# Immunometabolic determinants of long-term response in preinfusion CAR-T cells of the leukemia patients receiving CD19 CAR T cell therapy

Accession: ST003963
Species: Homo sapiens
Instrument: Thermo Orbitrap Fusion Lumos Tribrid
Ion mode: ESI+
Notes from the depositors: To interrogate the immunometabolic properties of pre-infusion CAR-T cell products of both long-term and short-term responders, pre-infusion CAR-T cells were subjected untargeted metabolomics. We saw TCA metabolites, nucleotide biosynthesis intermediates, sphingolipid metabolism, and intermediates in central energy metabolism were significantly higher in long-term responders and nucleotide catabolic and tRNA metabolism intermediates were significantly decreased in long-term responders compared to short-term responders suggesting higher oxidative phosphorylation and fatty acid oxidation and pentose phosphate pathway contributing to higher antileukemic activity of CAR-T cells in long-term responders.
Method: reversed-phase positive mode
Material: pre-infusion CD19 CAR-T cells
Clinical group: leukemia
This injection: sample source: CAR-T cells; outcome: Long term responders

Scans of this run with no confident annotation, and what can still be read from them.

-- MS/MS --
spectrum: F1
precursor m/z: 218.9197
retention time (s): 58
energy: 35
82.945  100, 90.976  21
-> Best ion formula, uncertain: C3HCl2F3NaO2+.
Ranked candidates for C3HCl2F3O2 [M+Na]+: dichloromethyl 2,2,2-trifluoroacetate, O=C(OC(Cl)Cl)C(F)(F)F (36%); none of these (64%)
Annotated peaks: 82.945: CHCl2+ (C2F3NaO2 lost)

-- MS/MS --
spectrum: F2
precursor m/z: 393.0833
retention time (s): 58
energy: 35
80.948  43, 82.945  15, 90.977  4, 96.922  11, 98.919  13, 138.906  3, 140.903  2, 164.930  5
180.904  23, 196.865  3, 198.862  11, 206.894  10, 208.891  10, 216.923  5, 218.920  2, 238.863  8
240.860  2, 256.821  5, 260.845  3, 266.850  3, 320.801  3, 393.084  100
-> Likely inorganic or metal-containing ion.

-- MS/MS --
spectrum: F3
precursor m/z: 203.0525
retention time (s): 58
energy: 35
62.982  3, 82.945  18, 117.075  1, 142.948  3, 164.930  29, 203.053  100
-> Likely inorganic or metal-containing ion.

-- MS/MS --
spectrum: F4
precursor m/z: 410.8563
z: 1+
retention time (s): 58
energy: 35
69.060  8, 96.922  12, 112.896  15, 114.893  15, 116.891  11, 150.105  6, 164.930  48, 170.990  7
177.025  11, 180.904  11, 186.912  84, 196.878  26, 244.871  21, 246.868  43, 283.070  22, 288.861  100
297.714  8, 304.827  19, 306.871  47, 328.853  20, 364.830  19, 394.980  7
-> Likely inorganic or metal-containing ion. The spectrum may be mixed.

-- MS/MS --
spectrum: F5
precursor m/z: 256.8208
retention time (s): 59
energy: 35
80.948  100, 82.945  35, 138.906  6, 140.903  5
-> Likely inorganic or metal-containing ion.

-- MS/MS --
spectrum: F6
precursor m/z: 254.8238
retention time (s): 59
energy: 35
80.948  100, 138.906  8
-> Likely salt cluster ion: Cl4Na5+.

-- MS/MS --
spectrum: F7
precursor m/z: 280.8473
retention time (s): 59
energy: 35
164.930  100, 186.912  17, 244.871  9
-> Likely inorganic or metal-containing ion.

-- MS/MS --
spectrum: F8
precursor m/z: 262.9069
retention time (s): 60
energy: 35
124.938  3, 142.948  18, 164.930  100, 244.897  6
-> Likely inorganic or metal-containing ion.

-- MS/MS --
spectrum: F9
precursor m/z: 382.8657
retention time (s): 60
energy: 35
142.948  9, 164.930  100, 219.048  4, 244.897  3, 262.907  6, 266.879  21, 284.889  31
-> Likely inorganic or metal-containing ion.

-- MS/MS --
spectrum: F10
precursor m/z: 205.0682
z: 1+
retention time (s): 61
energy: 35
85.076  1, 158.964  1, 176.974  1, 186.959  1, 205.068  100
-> Best ion formula, uncertain: C6H14NaO6+.

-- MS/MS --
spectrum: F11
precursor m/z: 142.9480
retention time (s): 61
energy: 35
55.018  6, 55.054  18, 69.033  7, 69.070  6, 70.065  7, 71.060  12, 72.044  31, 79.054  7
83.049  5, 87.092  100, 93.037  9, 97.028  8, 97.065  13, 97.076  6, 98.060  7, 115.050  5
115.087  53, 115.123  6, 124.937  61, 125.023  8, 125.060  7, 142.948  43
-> Neutral losses: H2O to 124.937. Formula: undetermined. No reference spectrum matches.

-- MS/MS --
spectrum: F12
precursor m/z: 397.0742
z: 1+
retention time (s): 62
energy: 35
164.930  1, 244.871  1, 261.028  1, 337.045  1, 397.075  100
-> The ion is C12H22KO12+. This ion alone may not settle the call.

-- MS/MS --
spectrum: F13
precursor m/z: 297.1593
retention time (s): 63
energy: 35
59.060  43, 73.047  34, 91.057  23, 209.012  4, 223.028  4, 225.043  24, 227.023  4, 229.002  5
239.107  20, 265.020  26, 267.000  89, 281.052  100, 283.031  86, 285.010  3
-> Likely siloxane background ion. The spectrum may be mixed.

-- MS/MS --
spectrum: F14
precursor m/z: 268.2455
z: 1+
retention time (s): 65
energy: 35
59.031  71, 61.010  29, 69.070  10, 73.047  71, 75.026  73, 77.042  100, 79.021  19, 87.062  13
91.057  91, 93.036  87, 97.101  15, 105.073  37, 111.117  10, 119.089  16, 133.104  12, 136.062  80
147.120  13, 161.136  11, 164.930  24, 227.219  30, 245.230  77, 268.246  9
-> Formula: undetermined. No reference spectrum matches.

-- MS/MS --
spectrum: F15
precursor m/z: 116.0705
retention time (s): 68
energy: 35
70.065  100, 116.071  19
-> Ion C5H10NO2+, likely [M+H]+ of C5H9NO2; structure open. Class: Carboxylic acids and derivatives.
Ranked candidates for C5H9NO2 [M+H]+: Proline, O=C(O)C1CCCN1 (32%); Allylglycine, C=CCC(N)C(=O)O (3%); none of these (65%)
Annotated peaks: 70.065: C4H8N+ (CH2O2 lost); 116.071: precursor
